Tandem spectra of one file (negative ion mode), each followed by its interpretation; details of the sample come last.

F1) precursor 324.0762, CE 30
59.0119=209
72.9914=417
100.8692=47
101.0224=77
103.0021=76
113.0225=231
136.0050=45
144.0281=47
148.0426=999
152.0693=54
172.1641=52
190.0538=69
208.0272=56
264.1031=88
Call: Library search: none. No formula scored well. Losses from the precursor: C6H8O6 to 148.0426. Low-mass fragments fit 103.0021 C3H3O4-, 72.9914 C2HO3-, 59.0119 C2H3O2-. Retention time: 1.8 min.

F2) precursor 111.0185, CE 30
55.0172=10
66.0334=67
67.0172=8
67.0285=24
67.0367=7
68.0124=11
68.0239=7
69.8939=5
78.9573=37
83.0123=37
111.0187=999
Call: C4H3N2O2-; most likely C4H4N2O2 as [M-H]-. No structure assigned. Retention time: 1.8 min.

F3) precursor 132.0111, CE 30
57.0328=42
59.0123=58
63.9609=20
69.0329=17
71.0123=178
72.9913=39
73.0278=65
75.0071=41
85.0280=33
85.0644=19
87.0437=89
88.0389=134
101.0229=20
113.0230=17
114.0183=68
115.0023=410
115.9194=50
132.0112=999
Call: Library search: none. No formula scored well. Low-mass fragments fit 73.0278 C3H5O2-, 71.0123 C3H3O2-, 59.0123 C2H3O2-, 57.0328 C3H5O-. Retention time: 1.8 min.

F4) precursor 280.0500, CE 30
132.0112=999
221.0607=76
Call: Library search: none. No formula scored well. Retention time: 1.8 min.

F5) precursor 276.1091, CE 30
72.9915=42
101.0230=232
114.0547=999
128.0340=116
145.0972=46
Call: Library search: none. Candidate ion formulas, none certain: C11H18NO7- (score 0.24, explains 86%). Low-mass fragments fit 128.0340 C5H6NO3-, 114.0547 C5H8NO2-. Retention time: 1.8 min.

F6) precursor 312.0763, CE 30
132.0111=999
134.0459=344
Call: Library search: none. Candidate ion formulas, none certain: C10H20NO6P2- (score 0.36, explains 70%). Retention time: 1.8 min.

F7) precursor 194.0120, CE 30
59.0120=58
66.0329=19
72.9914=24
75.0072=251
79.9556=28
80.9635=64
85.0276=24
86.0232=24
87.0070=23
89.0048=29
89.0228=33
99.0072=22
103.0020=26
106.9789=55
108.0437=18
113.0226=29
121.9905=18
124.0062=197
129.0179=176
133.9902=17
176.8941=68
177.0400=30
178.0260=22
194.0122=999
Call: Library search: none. Candidate ion formulas, none certain: C5H8NO5S- (score 0.95, explains 84%). If C5H8NO5S-: peaks explained: 133.9902 C3H4NO3S-, 129.0179 C5H5O4-, 124.0062 C2H6NO3S-, 121.9905 C2H4NO3S-, 113.0226 C5H5O3-, 106.9789 C2H3O3S-, 103.0020 C3H3O4-, 99.0072 C4H3O3-, 89.0228 C3H5O3-, 89.0048 C3H5OS-, 87.0070 C3H3O3-, 86.0232 C3H4NO2-, 85.0276 C4H5O2-, 80.9635 HO3S-, 75.0072 C2H3O3-, 72.9914 C2HO3-, 59.0120 C2H3O2-. The spectrum may be mixed. Retention time: 1.8 min.

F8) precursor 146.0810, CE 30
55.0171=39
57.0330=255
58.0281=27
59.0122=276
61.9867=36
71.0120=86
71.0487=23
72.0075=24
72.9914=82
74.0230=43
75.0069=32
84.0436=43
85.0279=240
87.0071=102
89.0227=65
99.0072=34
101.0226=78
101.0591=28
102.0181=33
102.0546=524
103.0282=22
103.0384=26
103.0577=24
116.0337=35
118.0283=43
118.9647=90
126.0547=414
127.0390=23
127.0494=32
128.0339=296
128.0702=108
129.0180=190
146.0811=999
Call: C6H12NO3-; most likely C6H13NO3 as [M-H]-. No structure assigned. Retention time: 1.9 min.
Peaks:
55.0171 = C3H3O- (C3H9NO2 lost)
57.0330 = C3H5O- (C3H7NO2 lost)
58.0281 = C2H4NO- (C4H8O2 lost)
59.0122 = C2H3O2- (C4H9NO lost)
71.0120 = C3H3O2- (C3H9NO lost)
71.0487 = C4H7O- (C2H5NO2 lost)
72.0075 = C2H2NO2- (C4H10O lost)
72.9914 = C2HO3- (C4H11N lost)
74.0230 = C2H4NO2- (C4H8O lost)
75.0069 = C2H3O3- (C4H9N lost)
84.0436 = C4H6NO- (C2H6O2 lost)
85.0279 = C4H5O2- (C2H7NO lost)
87.0071 = C3H3O3- (C3H9N lost)
89.0227 = C3H5O3- (C3H7N lost)
101.0226 = C4H5O3- (C2H7N lost)
101.0591 = C5H9O2- (CH3NO lost)
102.0181 = C3H4NO3- (C3H8 lost)
102.0546 = C4H8NO2- (C2H4O lost)
103.0384 = C4H7O3- (C2H5N lost)
116.0337 = C4H6NO3- (C2H6 lost)
128.0702 = C6H10NO2- (H2O lost)
146.0811 = C6H12NO3- precursor

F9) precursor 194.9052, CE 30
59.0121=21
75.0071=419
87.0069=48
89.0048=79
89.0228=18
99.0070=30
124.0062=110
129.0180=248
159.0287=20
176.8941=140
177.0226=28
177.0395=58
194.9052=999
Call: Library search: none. No formula scored well. Losses from the precursor: H2O to 176.8941. The spectrum may be mixed. Retention time: 1.9 min.

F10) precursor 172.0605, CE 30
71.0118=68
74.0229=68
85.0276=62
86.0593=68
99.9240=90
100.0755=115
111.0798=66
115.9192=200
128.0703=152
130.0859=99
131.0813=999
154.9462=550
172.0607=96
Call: Composition C7H10NO4-; not identified further. Another ion of the same compound would help confirm this. Some main peaks are unassigned, so the spectrum may be mixed. Retention time: 1.9 min.

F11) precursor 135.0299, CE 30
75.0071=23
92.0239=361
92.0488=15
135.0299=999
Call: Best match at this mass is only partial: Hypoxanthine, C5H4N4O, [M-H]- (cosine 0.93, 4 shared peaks). Candidate ion formulas, none certain: C5H3N4O- (score 0.63, explains 60%). Losses from the precursor: HNCO to 92.0239. Retention time: 1.9 min.

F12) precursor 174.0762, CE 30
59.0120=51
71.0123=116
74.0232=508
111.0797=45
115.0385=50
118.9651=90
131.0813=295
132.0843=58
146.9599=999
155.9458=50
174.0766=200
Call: Composition C7H12NO4-; not identified further. Some main peaks are unassigned, so the spectrum may be mixed. Retention time: 1.9 min.

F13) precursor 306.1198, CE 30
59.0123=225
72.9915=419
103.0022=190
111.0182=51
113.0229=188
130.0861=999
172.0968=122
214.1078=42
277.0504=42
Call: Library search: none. Candidate ion formulas, none certain: C13H16N5O4- (score 0.73, explains 85%); C12H20NO8- (score 0.19, explains 77%). The first would be C13H17N5O4 as [M-H]-. If C13H16N5O4-: peaks explained: 130.0861 C6H12NO2-, 113.0229 C5H5O3-, 111.0182 C4H3N2O2-, 103.0022 C3H3O4-, 72.9915 C2HO3-, 59.0123 C2H3O2-. Retention time: 2.0 min.

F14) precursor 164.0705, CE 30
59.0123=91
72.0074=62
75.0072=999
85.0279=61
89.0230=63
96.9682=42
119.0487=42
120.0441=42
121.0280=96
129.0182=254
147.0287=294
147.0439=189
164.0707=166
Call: Composition C9H10NO2-; not identified further. Some main peaks are unassigned, so the spectrum may be mixed. Retention time: 2.0 min.

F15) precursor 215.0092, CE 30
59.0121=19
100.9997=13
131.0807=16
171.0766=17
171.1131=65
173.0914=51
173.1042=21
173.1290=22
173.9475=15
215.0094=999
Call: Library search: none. No formula scored well. Low-mass fragments fit 59.0121 C2H3O2-. Retention time: 2.0 min.

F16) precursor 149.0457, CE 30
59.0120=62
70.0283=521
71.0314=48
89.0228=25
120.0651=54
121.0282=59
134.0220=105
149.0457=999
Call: Best ion formula, uncertain: C6H5N4O-. Retention time: 2.0 min.

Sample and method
Organism or sample type: Mus musculus
Acquired on: Thermo Q Exactive Orbitrap
Run details: treatment: unilateral ischemia-reperfusion (UIR); strain: C57BL/6; time: day 21 after surgery; material: kidney; method: negative mode
Data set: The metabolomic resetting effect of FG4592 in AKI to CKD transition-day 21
